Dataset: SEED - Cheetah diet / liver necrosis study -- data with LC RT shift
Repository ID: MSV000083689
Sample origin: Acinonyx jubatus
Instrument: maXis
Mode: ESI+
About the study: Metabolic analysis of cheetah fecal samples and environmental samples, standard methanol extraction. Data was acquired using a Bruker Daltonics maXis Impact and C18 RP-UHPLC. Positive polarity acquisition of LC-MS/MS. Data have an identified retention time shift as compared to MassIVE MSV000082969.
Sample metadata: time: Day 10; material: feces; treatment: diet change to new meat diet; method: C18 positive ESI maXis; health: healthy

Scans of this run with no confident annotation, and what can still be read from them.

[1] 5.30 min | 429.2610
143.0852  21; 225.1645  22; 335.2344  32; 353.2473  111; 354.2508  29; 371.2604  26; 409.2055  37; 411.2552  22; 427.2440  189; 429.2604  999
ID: The ion is C24H38NaO5+.

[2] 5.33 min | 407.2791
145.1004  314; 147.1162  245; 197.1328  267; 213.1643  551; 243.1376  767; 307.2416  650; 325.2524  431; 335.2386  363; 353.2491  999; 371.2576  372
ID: Likely 3-alpha-7-beta-12-keto, CC(CCC(=O)O)C1CCC2C3C(O)CC4CC(O)CCC4(C)C3CC(=O)C12C (C24H38O5, [M+H]+). Likely class: Steroids and steroid derivatives. Confidence 0.78.
Assigned peaks: 145.1004 = C11H13+ | 147.1162 = C11H15+ | 197.1328 = C15H17+ | 213.1643 = C16H21+ | 307.2416 = C23H31+ | 325.2524 = C23H33O+ loss of CH6O4 | 371.2576 = C24H35O3+ loss of 2 H2O
Ranked candidates for C24H38O5 [M+H]+: 0.78 3-alpha-7-beta-12-keto, CC(CCC(=O)O)C1CCC2C3C(O)CC4CC(O)CCC4(C)C3CC(=O)C12C | 0.03 CC(CCC(=O)O)C1CC(=O)C2C3CCC4CC(O)CCC4(C)C3CC(O)C12C | 0.19 other

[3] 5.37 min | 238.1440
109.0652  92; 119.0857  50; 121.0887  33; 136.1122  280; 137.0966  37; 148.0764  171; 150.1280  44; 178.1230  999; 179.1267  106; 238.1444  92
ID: C13H20NO3+; most likely C13H19NO3 as [M+H]+. No structure assigned. Confidence 0.88.
Assigned peaks: 109.0652 = C7H9O+ | 119.0857 = C9H11+ | 136.1122 = C9H14N+ | 148.0764 = C9H10NO+ loss of C4H10O2 | 150.1280 = C10H16N+ loss of C3H4O3 | 178.1230 = C11H16NO+ loss of C2H4O2 | 238.1444 = C13H20NO3+ (precursor)

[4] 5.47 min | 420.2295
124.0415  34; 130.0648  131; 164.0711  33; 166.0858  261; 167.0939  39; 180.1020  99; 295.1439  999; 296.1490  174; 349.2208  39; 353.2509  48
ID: Tentative composition C25H30N3O3+. Confidence 0.61.
Assigned peaks: 130.0648 = C9H8N+ | 166.0858 = C9H12NO2+ | 180.1020 = C10H14NO2+ | 295.1439 = C18H19N2O2+

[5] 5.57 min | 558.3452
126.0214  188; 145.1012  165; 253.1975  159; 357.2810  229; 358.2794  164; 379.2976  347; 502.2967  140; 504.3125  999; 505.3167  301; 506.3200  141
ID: Tentatively CC(CCCC(C)C1CCC2C3C(O)CC4CC(O)CCC4(C)C3CC(O)C12C)C(=O)NCCS(=O)(=O)O or a related isomer (C29H51NO7S, [M+H]+). Confidence 0.50.
Assigned peaks: 126.0214 = C2H8NO3S+ | 145.1012 = C11H13+ | 502.2967 = C26H46O7S+•
Ranked candidates for C29H51NO7S [M+H]+: 0.36 CC(CCCC(C)C1CCC2C3C(O)CC4CC(O)CCC4(C)C3CC(O)C12C)C(=O)NCCS(=O)(=O)O | 0.64 other

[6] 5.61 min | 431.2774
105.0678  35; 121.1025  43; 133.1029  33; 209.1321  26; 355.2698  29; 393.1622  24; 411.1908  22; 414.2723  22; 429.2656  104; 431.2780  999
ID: The ion is C24H40NaO5+. A better scan would help confirm this.

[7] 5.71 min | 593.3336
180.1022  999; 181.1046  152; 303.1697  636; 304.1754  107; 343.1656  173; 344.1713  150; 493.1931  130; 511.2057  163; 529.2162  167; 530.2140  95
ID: [M+H]+ of C33H44N4O6; best candidate, uncertain: Urobilinogen, CCC1=C(C)C(Cc2[nH]c(Cc3[nH]c(CC4NC(=O)C(C)=C4CC)c(C)c3CCC(=O)O)c(CCC(=O)O)c2C)NC1=O. Confidence 0.62.
Assigned peaks: 180.1022 = C10H14NO2+ | 303.1697 = C17H23N2O3+ | 343.1656 = C19H23N2O4+
Ranked candidates for C33H44N4O6 [M+H]+: 0.62 Urobilinogen, CCC1=C(C)C(Cc2[nH]c(Cc3[nH]c(CC4NC(=O)C(C)=C4CC)c(C)c3CCC(=O)O)c(CCC(=O)O)c2C)NC1=O | 0.06 CCC1=C(C)C(Cc2[nH]c(Cc3[nH]c(CC4NC(=O)C(CC)=C4C)c(C)c3CCC(=O)O)c(CCC(=O)O)c2C)NC1=O | 0.32 other

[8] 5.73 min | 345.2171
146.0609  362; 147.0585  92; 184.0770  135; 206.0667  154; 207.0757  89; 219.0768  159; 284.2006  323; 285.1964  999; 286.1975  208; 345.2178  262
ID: C20H29N2O3+; most likely C20H28N2O3 as [M+H]+. No structure assigned. Confidence 0.84.
Assigned peaks: 146.0609 = C9H8NO+ | 207.0757 = C10H11N2O3+ | 219.0768 = C11H11N2O3+ | 284.2006 = C19H26NO+ loss of CH3NO2 | 285.1964 = C18H25N2O+ loss of C2H4O2 | 345.2178 = C20H29N2O3+ (precursor)

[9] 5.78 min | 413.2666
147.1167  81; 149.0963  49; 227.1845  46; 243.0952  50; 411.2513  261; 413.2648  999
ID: C24H38NaO4+; most likely C24H38O4 as [M+Na]+. No structure assigned.

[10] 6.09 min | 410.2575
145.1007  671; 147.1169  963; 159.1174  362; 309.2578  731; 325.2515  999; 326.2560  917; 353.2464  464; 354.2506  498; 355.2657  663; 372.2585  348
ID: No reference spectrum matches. No formula scored well. By mass alone: 159.1174 C12H15+, 147.1169 C11H15+, 145.1007 C11H13+.

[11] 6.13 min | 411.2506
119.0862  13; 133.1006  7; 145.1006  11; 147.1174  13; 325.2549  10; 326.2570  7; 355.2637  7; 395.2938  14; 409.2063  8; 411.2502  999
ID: Tentative composition C24H36NaO4+. Confidence 0.76.
Assigned peaks: 119.0862 = C9H11+ | 133.1006 = C10H13+ | 145.1006 = C11H13+ | 147.1174 = C11H15+ | 411.2502 = C24H36NaO4+ (precursor)
Ranked candidates for C24H36O4 [M+Na]+: 0.11 7alpha-hydroxy-3-oxochol-4-en-24-oate, CC(CCC(=O)O)C1CCC2C3C(O)CC4=CC(=O)CCC4(C)C3CCC12C | 0.04 1alpha-Hydroxy-25,26,27-trinorvitamin D3 24-carboxylic acid, C=C1C(=CC=C2CCCC3(C)C2CCC3C(C)CCC(=O)O)CC(O)CC1O | 0.85 other

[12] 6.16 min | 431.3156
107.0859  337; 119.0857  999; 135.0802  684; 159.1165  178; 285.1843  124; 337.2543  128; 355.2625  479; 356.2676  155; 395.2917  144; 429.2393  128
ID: C27H43O4+; most likely C27H42O4 as [M+H]+. No structure assigned. Confidence 0.76.
Assigned peaks: 107.0859 = C8H11+ | 119.0857 = C9H11+ | 135.0802 = C9H11O+ | 159.1165 = C12H15+ | 285.1843 = C19H25O2+ | 355.2625 = C24H35O2+ loss of C3H8O2

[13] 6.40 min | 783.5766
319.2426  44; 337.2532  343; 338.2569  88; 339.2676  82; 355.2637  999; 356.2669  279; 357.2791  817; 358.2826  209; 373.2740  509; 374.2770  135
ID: Tentatively CC(CCC(=O)O)C1CCC2C3C(O)CC4CC(OC(=O)CCC(C)C5CCC6C7C(O)CC8CC(O)CCC8(C)C7CC(O)C56C)CCC4(C)C3CCC12C or a related isomer (C48H78O8, [M+H]+). Confidence 0.52.
Assigned peaks: 319.2426 = C24H31+ | 337.2532 = C24H33O+ | 339.2676 = C24H35O+ | 355.2637 = C24H35O2+ | 357.2791 = C24H37O2+ | 373.2740 = C24H37O3+
Ranked candidates for C48H78O8 [M+H]+: 0.38 CC(CCC(=O)O)C1CCC2C3C(O)CC4CC(OC(=O)CCC(C)C5CCC6C7C(O)CC8CC(O)CCC8(C)C7CC(O)C56C)CCC4(C)C3CCC12C | 0.10 CC(CCC(=O)OC1CCC2(C)C(C1)CC(O)C1C2CC(O)C2(C)C(C(C)CCC(=O)O)CCC12)C1CCC2C3CCC4CC(O)CCC4(C)C3CC(O)C12C | 0.07 CC(CCC(=O)OC1CCC2(C)C(C1)CC(O)C1C2CC(O)C2(C)C(C(C)CCC(=O)O)CCC12)C1CCC2C3C(O)CC4CC(O)CCC4(C)C3CCC12C | 0.45 other

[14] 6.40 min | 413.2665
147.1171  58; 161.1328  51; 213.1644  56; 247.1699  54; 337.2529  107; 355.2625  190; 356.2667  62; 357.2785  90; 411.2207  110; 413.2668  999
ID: C24H38NaO4+; most likely C24H38O4 as [M+Na]+. No structure assigned. Confidence 0.95.
Assigned peaks: 147.1171 = C11H15+ | 161.1328 = C12H17+ | 213.1644 = C16H21+ | 247.1699 = C16H23O2+ | 337.2529 = C24H33O+ loss of H5NaO3 | 355.2625 = C24H35O2+ loss of H3NaO2 | 413.2668 = C24H38NaO4+ (precursor)
Ranked candidates for C24H38O4 [M+Na]+: 0.30 Apocholic acid, CC(CCC(=O)O)C1CCC2=C3CCC4CC(O)CCC4(C)C3CC(O)C21C | 0.17 3a,7k-chenodeoxy-cholic-acid, CC(CCC(=O)O)C1CCC2C3C(=O)CC4CC(O)CCC4(C)C3CCC12C | 0.03 7alpha,12alpha-Dihydroxy-5beta-chol-3-en-24-oic Acid, CC(CCC(=O)O)C1CCC2C3C(O)CC4C=CCCC4(C)C3CC(O)C12C | 0.50 other

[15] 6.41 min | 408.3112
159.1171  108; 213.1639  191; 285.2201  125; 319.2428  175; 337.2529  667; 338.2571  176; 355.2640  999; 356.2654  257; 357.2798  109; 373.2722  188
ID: Tentatively 7alpha-hydroxy-3-oxo-5beta-cholan-24-oate, CC(CCC(=O)O)C1CCC2C3C(O)CC4CC(=O)CCC4(C)C3CCC12C or a related isomer (C24H38O4, [M+NH4]+). Confidence 0.67.
Assigned peaks: 159.1171 = C12H15+ | 213.1639 = C16H21+ | 319.2428 = C24H31+ loss of H11NO4 | 337.2529 = C24H33O+ loss of H9NO3 | 355.2640 = C24H35O2+ loss of 2 H2O + NH3
Ranked candidates for C24H38O4 [M+NH4]+: 0.41 7alpha-hydroxy-3-oxo-5beta-cholan-24-oate, CC(CCC(=O)O)C1CCC2C3C(O)CC4CC(=O)CCC4(C)C3CCC12C | 0.24 12alpha-hydroxy-3-oxo-5beta-cholan-24-oate, CC(CCC(=O)O)C1CCC2C3CCC4CC(=O)CCC4(C)C3CC(O)C12C | 0.06 3beta-Hydroxy-11-oxo-5beta-cholan-24-oic Acid, CC(CCC(=O)O)C1CCC2C3CCC4CC(O)CCC4(C)C3C(=O)CC12C | 0.05 CC(CCC(=O)O)C1CCC2C3CC(=O)C4CC(O)CCC4(C)C3CCC12C | 0.24 other

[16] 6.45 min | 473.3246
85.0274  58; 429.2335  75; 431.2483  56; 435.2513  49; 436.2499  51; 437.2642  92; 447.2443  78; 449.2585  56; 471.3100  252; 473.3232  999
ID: The ion is C27H46NaO5+. A better scan would help confirm this.

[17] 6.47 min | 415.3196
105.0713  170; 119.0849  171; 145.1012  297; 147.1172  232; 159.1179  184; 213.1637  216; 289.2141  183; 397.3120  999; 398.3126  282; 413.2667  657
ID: The ion is C27H43O3+.

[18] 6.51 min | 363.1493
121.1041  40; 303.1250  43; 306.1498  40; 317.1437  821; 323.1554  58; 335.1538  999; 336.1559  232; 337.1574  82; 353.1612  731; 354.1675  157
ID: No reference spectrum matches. No formula scored well. Neutral losses: CO to 335.1538, CH2O2 to 317.1437.

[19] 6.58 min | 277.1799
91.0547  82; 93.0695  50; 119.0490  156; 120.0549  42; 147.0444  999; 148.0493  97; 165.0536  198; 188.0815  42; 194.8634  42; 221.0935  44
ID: Tentative composition C17H25O3+. This spectrum alone may not be enough to confirm it. Confidence 0.76.
Assigned peaks: 91.0547 = C7H7+ | 93.0695 = C7H9+ | 119.0490 = C8H7O+ | 147.0444 = C9H7O2+

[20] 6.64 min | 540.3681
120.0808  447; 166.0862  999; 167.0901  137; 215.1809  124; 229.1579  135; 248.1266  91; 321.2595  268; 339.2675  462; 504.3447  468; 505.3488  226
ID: Likely Phe-DCA, CC(CCC(=O)NC(Cc1ccccc1)C(=O)O)C1CCC2C3CCC4CC(O)CCC4(C)C3CC(O)C12C (C33H49NO5, [M+H]+). Confidence 0.72.
Assigned peaks: 120.0808 = C8H10N+ phenylalanine immonium | 166.0862 = C9H12NO2+ (piece *NC(Cc1ccccc1)C(=O)O) | 229.1579 = C16H21O+ | 339.2675 = C24H35O+
Ranked candidates for C33H49NO5 [M+H]+: 0.72 Phe-DCA, CC(CCC(=O)NC(Cc1ccccc1)C(=O)O)C1CCC2C3CCC4CC(O)CCC4(C)C3CC(O)C12C | 0.04 Phenylalanine conjugated chenodeoxycholic acid, CC(CCC(=O)NC(Cc1ccccc1)C(=O)O)C1CCC2C3C(O)CC4CC(O)CCC4(C)C3CCC12C | 0.24 other

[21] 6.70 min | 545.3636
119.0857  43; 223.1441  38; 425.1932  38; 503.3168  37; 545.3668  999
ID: Tentative composition C37H45N4+. Confidence 0.58.
Assigned peaks: 119.0857 = C9H11+ | 503.3168 = C34H39N4+ loss of C3H6 | 545.3668 = C37H45N4+ (precursor)

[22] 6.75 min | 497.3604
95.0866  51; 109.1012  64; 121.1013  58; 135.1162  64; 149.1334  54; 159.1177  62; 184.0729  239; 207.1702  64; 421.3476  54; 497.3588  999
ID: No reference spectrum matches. No formula scored well. By mass alone: 121.1013 C9H13+, 109.1012 C8H13+.

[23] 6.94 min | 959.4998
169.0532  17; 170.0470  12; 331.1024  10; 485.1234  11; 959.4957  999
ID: The ion is C49H76NaO17+. Another ion of the same compound would help confirm this.

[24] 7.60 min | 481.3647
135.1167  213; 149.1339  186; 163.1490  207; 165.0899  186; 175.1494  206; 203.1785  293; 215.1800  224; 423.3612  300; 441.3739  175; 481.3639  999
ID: C30H50NaO3+; most likely C30H50O3 as [M+Na]+. No structure assigned. Confidence 0.85.
Assigned peaks: 135.1167 = C10H15+ | 163.1490 = C12H19+ | 215.1800 = C16H23+ | 441.3739 = C30H49O2+ loss of HNaO | 481.3639 = C30H50NaO3+ (precursor)

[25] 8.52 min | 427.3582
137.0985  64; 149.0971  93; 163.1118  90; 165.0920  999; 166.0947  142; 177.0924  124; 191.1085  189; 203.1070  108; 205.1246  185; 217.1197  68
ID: Tentative composition C29H47O2+. Another ion of the same compound would help confirm this. Confidence 0.73.
Assigned peaks: 149.0971 = C10H13O+ | 163.1118 = C11H15O+ | 165.0920 = C10H13O2+ | 203.1070 = C13H15O2+

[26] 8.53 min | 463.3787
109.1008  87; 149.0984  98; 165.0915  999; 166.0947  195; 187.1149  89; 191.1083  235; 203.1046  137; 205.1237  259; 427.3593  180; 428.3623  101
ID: Tentative composition C29H51O4+. Another ion of the same compound would help confirm this.

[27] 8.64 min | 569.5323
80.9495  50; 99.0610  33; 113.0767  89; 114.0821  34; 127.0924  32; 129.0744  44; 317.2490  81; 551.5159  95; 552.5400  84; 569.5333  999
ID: Reads as inorganic or metal-containing ion. A better scan would help confirm this. Confidence 0.78.

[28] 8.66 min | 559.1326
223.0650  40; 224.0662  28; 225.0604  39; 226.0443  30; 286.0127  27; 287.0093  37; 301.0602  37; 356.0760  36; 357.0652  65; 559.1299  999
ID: Reads as siloxane background ion. A better scan would help confirm this. Confidence 0.93.

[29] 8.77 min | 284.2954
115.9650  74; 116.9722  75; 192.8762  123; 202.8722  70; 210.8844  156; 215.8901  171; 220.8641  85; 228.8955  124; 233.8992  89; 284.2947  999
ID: Reads as inorganic or metal-containing ion. Confidence 0.80.

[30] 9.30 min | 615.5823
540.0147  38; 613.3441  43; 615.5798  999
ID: The ion is C38H76N2NaO2+. Another ion of the same compound would help confirm this.

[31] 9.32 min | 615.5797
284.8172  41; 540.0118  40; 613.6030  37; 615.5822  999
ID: The ion is C38H76N2NaO2+. Another ion of the same compound would help confirm this.

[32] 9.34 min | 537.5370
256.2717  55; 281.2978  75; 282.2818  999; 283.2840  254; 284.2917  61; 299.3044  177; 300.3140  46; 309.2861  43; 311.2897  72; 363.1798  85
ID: Tentative composition C34H69N2O2+. A better scan would help confirm this.

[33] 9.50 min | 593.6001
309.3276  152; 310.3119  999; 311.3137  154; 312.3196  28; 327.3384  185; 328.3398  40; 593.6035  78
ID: The ion is C38H77N2O2+.

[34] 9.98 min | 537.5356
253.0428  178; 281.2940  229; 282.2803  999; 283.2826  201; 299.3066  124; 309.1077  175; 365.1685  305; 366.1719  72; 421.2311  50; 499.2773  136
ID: The ion is C34H69N2O2+.
